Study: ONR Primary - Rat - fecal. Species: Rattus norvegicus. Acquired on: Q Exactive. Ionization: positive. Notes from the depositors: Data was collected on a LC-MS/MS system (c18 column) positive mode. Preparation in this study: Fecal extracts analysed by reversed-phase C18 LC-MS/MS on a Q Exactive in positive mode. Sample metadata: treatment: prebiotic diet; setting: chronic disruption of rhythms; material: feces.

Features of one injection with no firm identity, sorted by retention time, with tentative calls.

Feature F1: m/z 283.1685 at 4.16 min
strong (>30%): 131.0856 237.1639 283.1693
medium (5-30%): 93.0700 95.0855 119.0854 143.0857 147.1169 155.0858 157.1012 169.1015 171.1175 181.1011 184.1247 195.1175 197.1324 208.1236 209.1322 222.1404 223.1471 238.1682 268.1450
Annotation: C19H23O2+; most likely C19H22O2 as [M+H]+. No structure assigned.
Peaks:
- 283.1693 = precursor
- 237.1639 = C18H21+ loss of CH2O2
- 222.1404 = C17H18+•
- 209.1322 = C16H17+ loss of C3H6O2
- 197.1324 = C15H17+ loss of C4H6O2
- 195.1175 = C15H15+ loss of C4H8O2
- 184.1247 = C14H16+•
- 181.1011 = C14H13+
- 171.1175 = C13H15+
- 169.1015 = C13H13+
- 157.1012 = C12H13+
- 155.0858 = C12H11+
- 147.1169 = C11H15+
- 143.0857 = C11H11+
- 131.0856 = C10H11+
- 119.0854 = C9H11+
- 95.0855 = C7H11+
- 93.0700 = C7H9+

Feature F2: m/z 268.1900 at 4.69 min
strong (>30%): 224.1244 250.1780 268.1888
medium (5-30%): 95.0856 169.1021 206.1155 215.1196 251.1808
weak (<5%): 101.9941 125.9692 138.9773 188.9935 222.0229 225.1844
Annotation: Small ions: 95.0856 C7H11+. Formula: undetermined. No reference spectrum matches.

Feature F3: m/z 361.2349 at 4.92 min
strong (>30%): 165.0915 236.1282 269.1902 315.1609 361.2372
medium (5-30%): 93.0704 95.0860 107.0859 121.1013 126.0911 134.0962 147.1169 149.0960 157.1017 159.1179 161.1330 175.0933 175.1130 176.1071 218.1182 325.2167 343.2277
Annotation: Small ions: 165.0915 C10H13O2+, 161.1330 C12H17+, 157.1017 C12H13+, 149.0960 C10H13O+, 147.1169 C11H15+, 134.0962 C9H12N+, 121.1013 C9H13+, 107.0859 C8H11+, 95.0860 C7H11+, 93.0704 C7H9+. Formula: undetermined. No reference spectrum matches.
